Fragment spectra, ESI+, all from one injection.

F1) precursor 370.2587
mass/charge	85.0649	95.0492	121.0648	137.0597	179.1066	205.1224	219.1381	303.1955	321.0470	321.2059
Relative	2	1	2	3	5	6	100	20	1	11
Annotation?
Tentative composition C20H36NO5+. This scan alone may not settle the call. Some main peaks are unassigned, so the spectrum may be mixed. It comes off at 597 s.

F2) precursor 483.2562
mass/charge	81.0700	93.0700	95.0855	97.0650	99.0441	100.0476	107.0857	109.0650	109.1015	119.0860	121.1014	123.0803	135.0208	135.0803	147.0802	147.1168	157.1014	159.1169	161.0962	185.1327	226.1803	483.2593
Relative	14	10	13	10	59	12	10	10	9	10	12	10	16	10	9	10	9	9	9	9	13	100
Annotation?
Tentative composition C23H40NaO9+. This ion alone may not settle the call. Confidence 0.64. It comes off at 597 s.

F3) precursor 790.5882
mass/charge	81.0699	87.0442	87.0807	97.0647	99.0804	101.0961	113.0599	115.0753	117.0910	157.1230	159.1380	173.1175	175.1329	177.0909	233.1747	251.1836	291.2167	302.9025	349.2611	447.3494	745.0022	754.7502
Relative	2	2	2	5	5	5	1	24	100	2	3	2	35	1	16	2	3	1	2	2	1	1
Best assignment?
Assigned ions: 175.1329 C9H19O3+, 117.0910 C6H13O2+. Likely CC(O)COC(C)COC(C)COC(C)COC(C)COC(C)COC(C)COC(C)COC(C)COC(C)COC(C)COC(C)COC(C)CO (C39H80O14, [M+NH4]+). Class: Organooxygen compounds. Confidence 0.76. It comes off at 600 s.
Candidates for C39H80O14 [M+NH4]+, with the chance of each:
  CC(O)COC(C)COC(C)COC(C)COC(C)COC(C)COC(C)COC(C)COC(C)COC(C)COC(C)COC(C)COC(C)CO 76%
  none of these 24%

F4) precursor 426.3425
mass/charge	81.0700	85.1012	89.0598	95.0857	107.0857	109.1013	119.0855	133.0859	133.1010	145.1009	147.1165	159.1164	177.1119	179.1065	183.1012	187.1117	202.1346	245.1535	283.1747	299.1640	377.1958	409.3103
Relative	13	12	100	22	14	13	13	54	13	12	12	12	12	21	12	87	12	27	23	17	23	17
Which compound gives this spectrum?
Small ions: 133.0859 C6H13O3+, 95.0857 C7H11+, 89.0598 C4H9O2+. No confident formula. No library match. It comes off at 594 s.

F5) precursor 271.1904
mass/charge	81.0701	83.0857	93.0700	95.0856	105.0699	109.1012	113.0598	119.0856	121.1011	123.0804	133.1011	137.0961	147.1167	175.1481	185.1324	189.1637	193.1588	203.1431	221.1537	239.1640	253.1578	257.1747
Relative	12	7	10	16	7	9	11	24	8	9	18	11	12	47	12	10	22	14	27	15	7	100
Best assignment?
Neutral losses: CH4O to 239.1640. Assigned ions: 257.1747 C14H25O4+, 175.1481 C13H19+. A weak lead: FA 14:2;O2 methyl ester, C15H26O4, [M+H]+. Confidence 0.54. It comes off at 592 s.

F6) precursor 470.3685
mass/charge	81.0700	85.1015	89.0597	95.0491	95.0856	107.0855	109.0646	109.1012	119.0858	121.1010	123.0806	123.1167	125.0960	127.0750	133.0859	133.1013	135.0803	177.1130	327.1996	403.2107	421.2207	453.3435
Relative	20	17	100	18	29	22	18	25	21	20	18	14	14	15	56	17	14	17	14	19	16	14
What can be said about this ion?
Neutral losses: NH3 to 453.3435. Peaks explained: 133.0859 C6H13O3+, 109.1012 C8H13+, 95.0856 C7H11+, 89.0597 C4H9O2+. Tentatively CCCCCCCCCOCCOCCOCCOCCOCCOCCOCCO or a related isomer (C23H48O8, [M+NH4]+). Confidence 0.50. It comes off at 593 s.
Candidates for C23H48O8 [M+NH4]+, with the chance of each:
  CCCCCCCCCOCCOCCOCCOCCOCCOCCOCCO 22%
  none of these 78%

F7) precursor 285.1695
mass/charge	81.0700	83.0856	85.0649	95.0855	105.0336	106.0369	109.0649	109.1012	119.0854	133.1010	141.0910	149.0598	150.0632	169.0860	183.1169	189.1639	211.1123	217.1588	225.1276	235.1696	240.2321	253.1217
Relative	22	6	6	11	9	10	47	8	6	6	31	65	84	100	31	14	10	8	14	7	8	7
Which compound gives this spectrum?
Fragment formulas: 169.0860 C9H13O3+, 149.0598 C9H9O2+, 109.0649 C7H9O+. Likely formula C15H24O5 ([M+H]+, ion C15H25O5+). Confidence 0.77. It comes off at 594 s.

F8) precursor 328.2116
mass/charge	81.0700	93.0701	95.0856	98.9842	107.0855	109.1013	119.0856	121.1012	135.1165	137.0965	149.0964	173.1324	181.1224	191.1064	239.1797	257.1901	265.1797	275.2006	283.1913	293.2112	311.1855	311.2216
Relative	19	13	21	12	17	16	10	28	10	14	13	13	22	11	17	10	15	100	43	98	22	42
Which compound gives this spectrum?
Neutral losses: NH3 to 311.1855, CH3NO to 283.1913. Composition C17H30NO5+; not identified further. This scan alone may not settle the call. It comes off at 597 s.

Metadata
Source given for the study: Ocean Environmental Samples
Acquired on: Q Exactive
This injection: method: Q Exactive LC-MS
Study: 220420 PlumesBlooms EnvMetabOrbi
Repository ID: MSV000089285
